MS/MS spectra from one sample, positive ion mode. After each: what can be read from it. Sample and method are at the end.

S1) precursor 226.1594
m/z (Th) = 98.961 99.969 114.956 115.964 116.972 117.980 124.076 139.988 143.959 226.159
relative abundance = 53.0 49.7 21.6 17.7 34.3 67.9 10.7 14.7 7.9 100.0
No confident formula. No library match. tR 976 s.

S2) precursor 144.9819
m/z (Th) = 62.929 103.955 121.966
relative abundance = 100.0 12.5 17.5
Reads as inorganic or metal-containing ion. tR 982 s.

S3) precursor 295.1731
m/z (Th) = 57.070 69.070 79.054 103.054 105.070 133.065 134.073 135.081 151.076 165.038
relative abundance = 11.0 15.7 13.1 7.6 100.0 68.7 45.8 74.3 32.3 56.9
annotation = [C4H9+] [C5H9+] [C6H7+] [C8H7+ loss of C9H20O2S] [C8H9+ loss of C9H18O2S] [C9H9O+ loss of C8H18OS] [C9H10O+•] [C9H11O+ loss of C8H16OS] - -
Best ion formula, uncertain: C17H27O2S+. tR 984 s.

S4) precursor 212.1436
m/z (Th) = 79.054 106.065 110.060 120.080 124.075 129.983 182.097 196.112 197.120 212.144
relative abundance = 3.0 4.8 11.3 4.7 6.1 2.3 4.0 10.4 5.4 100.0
annotation = [C6H7+ loss of C9H11N] [C7H8N+ loss of C8H10] - [C8H10N+ loss of C7H8] - - [C13H12N+ loss of C2H6] [C14H14N+ loss of CH4] [C14H15N+•] [precursor]
Best ion formula, uncertain: C15H18N+. tR 985 s.

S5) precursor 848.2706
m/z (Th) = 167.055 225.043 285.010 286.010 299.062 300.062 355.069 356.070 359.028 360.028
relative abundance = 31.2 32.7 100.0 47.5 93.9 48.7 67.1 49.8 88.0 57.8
Reads as siloxane background ion. tR 987 s.

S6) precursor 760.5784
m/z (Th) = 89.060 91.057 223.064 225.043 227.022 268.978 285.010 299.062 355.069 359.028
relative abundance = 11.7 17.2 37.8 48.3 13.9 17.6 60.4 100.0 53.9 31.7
Reads as siloxane background ion. tR 989 s.

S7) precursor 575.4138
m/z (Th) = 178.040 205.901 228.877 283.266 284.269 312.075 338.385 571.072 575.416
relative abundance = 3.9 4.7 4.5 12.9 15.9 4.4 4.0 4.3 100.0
Composition C29H60NaO9+; not identified further. This ion alone may not settle the call. tR 989 s.

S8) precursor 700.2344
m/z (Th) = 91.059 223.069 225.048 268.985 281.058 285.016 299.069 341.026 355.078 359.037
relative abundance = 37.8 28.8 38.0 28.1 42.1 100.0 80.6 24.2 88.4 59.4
Reads as siloxane background ion. This scan alone may not settle the call. tR 991 s.

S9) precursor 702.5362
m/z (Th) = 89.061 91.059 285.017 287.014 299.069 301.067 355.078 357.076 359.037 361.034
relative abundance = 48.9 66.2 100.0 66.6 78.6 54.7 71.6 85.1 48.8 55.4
Best ion formula, uncertain: C35H76NO12+. This scan alone may not settle the call. tR 991 s.

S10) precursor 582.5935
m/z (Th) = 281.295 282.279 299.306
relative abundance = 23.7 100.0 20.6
annotation = [C18H37N2+] [C18H36NO+] [C18H39N2O+]
Best ion formula, uncertain: C36H76N3O2+. tR 991 s.
Possible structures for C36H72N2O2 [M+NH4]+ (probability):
N-[2-(hexadecanoylamino)ethyl]octadecanamide, CCCCCCCCCCCCCCCCCC(=O)NCCNC(=O)CCCCCCCCCCCCCCC 0.43
something else 0.57

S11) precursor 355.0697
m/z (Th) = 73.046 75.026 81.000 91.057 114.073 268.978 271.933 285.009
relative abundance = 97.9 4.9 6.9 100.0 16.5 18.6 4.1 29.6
Reads as siloxane background ion. tR 992 s.

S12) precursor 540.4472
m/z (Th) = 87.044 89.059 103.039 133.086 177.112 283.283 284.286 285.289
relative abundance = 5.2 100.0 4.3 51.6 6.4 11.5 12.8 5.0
annotation = [C4H7O2+] - [C4H7O3+] - - - - -
Likely formula C28H58O8 ([M+NH4]+, ion C28H62NO8+). Class: Organooxygen compounds. This scan alone may not settle the call. tR 993 s.
Possible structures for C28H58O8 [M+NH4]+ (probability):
CCCCCCCCCCCCCCOCCOCCOCCOCCOCCOCCOCCO 0.31
CCCCCCCCCCCCC(C)OCCOCCOCCOCCOCCOCCOCCO (in silico) 0.07
something else 0.62

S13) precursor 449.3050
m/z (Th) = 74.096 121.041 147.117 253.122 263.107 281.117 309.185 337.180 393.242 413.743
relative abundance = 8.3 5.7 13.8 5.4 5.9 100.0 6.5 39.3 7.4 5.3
Ranked ion formulas (unconfirmed): C22H45N2O5S+ 0.14. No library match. tR 996 s.

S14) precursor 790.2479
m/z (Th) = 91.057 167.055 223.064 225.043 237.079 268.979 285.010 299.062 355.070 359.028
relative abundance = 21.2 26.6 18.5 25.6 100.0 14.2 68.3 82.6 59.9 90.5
Reads as siloxane background ion. tR 996 s.

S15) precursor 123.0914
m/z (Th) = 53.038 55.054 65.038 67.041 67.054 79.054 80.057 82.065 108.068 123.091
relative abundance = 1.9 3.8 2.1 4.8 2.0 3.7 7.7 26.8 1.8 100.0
Ranked ion formulas (unconfirmed): C7H11N2+ 0.62. The first would be C7H10N2 as [M+H]+. Assuming C7H11N2+: main product ions: 82.065 C5H8N+, 79.054 C6H7+, 67.054 C5H7+, 65.038 C5H5+, 55.054 C4H7+, 53.038 C4H5+. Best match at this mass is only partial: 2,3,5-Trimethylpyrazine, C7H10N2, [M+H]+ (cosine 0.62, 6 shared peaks). tR 1000 s.

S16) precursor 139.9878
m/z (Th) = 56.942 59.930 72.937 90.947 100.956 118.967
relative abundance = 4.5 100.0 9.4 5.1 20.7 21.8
Reads as inorganic or metal-containing ion. tR 1003 s.

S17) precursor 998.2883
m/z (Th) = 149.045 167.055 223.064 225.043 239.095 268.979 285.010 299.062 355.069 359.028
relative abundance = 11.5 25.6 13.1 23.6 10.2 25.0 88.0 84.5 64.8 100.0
Reads as siloxane background ion. tR 1005 s.

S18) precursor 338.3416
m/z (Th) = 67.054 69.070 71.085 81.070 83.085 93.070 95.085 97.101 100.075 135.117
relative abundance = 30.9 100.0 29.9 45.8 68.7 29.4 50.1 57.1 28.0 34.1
annotation = [C5H7+] [C5H9+] [C5H11+] [C6H9+] [C6H11+] [C7H9+] [C7H11+] [C7H13+] [C5H10NO+] [C10H15+]
Likely formula C22H43NO ([M+H]+, ion C22H44NO+). Class: Fatty Acyls. tR 1007 s.

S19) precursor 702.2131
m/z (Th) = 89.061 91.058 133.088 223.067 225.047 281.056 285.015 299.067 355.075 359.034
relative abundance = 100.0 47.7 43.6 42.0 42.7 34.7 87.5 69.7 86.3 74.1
Reads as siloxane background ion. tR 1008 s.

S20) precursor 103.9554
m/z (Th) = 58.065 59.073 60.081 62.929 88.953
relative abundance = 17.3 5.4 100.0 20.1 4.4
No confident formula. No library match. tR 1009 s.

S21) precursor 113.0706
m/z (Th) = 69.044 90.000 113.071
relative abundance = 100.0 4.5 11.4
annotation = [C3H5N2+ loss of C2H4O] - [precursor]
Tentatively OCCn1ccnc1 or a related isomer (C5H8N2O, [M+H]+). Class: Azoles. tR 1009 s.
Possible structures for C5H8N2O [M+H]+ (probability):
OCCn1ccnc1 0.36
something else 0.64

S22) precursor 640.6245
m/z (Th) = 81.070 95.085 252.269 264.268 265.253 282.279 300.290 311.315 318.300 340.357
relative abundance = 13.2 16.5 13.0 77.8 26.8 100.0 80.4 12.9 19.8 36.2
annotation = [C6H9+] [C7H11+] [C17H34N+] [C18H34N+] [C18H33O+] [C18H36NO+] [C18H38NO2+] - [C18H40NO3+] [C22H46NO+]
Likely the lipid Cer 40:0;O3 (C40H81NO4, [M+H]+). tR 1011 s.

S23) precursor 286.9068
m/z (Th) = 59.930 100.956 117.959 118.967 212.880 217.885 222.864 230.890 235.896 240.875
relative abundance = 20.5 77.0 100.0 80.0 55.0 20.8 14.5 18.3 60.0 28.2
Reads as inorganic or metal-containing ion. tR 1011 s.

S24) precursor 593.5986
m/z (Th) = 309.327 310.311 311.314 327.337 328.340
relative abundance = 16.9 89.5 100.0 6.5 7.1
annotation = [C20H41N2+] [C20H40NO+] - [C20H43N2O+] -
Best ion formula, uncertain: C38H77N2O2+. This spectrum alone may not be enough to confirm it. tR 1012 s.
Possible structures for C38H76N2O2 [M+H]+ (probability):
CCCCCCCCCCCCCCCCCC(=O)NCCNC(=O)CCCCCCCCCCCCCCCCC 0.45
N-(2-aminoethyl)-N-octadecanoyloctadecanamide, CCCCCCCCCCCCCCCCCC(=O)N(CCN)C(=O)CCCCCCCCCCCCCCCCC 0.03
something else 0.52

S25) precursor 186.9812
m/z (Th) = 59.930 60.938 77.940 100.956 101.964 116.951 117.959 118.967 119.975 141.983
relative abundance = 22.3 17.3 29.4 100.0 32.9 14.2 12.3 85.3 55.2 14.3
Reads as inorganic or metal-containing ion. tR 1013 s.

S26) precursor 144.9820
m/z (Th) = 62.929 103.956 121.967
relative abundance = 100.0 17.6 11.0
Reads as inorganic or metal-containing ion. tR 1014 s.

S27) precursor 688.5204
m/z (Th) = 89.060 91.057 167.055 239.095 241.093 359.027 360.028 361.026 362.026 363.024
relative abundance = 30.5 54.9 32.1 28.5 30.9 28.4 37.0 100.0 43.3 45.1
Best ion formula, uncertain: C34H74NO12+. This scan alone may not settle the call. tR 1020 s.

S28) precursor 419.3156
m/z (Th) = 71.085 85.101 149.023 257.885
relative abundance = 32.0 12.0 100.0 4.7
annotation = [C5H11+] [C6H13+] [C8H5O3+] -
Likely formula C26H42O4 ([M+H]+, ion C26H43O4+). Class: Benzene and substituted derivatives. tR 1023 s.
Possible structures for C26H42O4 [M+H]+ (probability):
Maxacalcitol, C=C1C(=CC=C2CCCC3(C)C2CCC3C(C)OCCC(C)(C)O)CC(O)CC1O 0.30
Diisononyl phthalate, CC(C)CCCCCCOC(=O)c1ccccc1C(=O)OCCCCCCC(C)C 0.09
Octyl decyl phthalate, CCCCCCCCCCOC(=O)c1ccccc1C(=O)OCCCCCCCC 0.03
something else 0.58

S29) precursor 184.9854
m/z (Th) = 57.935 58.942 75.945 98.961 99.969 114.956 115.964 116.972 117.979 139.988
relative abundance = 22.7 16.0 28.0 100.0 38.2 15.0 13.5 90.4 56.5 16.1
Reads as inorganic or metal-containing ion. tR 1025 s.

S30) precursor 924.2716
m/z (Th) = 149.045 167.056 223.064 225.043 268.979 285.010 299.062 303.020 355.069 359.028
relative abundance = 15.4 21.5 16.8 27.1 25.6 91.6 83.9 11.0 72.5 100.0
Reads as siloxane background ion. tR 1026 s.

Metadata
Sample: run type: standard; method: Orbitrap ID-X, LC-MS/MS
Data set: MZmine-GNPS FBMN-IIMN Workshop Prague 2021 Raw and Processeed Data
